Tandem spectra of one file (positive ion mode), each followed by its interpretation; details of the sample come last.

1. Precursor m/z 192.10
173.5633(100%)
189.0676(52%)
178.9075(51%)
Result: Likely inorganic or metal-containing ion. A better scan would help confirm this. Confidence 0.78. RT = 11.2 min

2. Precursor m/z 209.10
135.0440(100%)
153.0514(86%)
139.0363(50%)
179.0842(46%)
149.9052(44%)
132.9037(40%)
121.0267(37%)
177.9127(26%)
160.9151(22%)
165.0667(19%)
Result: Likely inorganic or metal-containing ion. A better scan would help confirm this. Confidence 0.78. RT = 11.2 min

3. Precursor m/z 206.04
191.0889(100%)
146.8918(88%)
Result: Likely inorganic or metal-containing ion. A better scan would help confirm this. Confidence 0.78. RT = 11.2 min

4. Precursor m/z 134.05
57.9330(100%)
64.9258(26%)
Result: Likely inorganic or metal-containing ion. A better scan would help confirm this. Confidence 0.78. RT = 11.2 min

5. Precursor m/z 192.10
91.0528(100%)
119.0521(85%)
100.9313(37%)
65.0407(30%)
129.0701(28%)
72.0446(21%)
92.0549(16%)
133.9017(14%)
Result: Likely inorganic or metal-containing ion. A better scan would help confirm this. Confidence 0.78. RT = 11.3 min

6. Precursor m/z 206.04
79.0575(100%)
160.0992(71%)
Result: Likely inorganic or metal-containing ion. A better scan would help confirm this. Confidence 0.78. RT = 11.3 min

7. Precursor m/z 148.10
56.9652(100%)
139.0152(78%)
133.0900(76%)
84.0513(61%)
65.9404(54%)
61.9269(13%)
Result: Likely inorganic or metal-containing ion. A better scan would help confirm this. Confidence 0.78. RT = 11.3 min

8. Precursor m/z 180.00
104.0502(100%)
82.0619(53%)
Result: Likely inorganic or metal-containing ion. A better scan would help confirm this. Confidence 0.78. RT = 11.3 min

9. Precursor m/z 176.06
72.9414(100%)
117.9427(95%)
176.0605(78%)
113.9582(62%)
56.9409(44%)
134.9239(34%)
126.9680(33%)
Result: Likely inorganic or metal-containing ion. A better scan would help confirm this. Confidence 0.78. RT = 11.4 min

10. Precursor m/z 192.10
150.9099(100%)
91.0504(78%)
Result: Likely inorganic or metal-containing ion. A better scan would help confirm this. Confidence 0.78. RT = 11.4 min

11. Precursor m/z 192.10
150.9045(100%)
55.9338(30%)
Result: Likely inorganic or metal-containing ion. A better scan would help confirm this. Confidence 0.78. RT = 11.5 min

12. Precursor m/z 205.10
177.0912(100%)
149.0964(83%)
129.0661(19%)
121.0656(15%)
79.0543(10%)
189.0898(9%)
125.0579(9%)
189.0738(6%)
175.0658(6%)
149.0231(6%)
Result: Likely inorganic or metal-containing ion. A better scan would help confirm this. Confidence 0.78. RT = 11.5 min

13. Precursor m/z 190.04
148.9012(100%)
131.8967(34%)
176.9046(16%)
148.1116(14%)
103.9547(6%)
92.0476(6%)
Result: Likely inorganic or metal-containing ion. Confidence 0.80. RT = 11.5 min

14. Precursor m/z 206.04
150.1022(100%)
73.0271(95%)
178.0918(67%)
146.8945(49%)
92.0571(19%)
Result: Likely inorganic or metal-containing ion. A better scan would help confirm this. Confidence 0.78. RT = 11.5 min

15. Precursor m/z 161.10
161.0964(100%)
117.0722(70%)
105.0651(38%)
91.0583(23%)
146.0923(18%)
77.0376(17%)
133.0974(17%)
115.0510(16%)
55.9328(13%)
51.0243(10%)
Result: Likely inorganic or metal-containing ion. A better scan would help confirm this. Confidence 0.78. RT = 11.5 min

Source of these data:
Sample origin: Mus musculus
MS platform: ABI Sciex 5600 TripleTOF
Genotype: wild type
Treatment: none (chow diet)
Material: serum
Sample: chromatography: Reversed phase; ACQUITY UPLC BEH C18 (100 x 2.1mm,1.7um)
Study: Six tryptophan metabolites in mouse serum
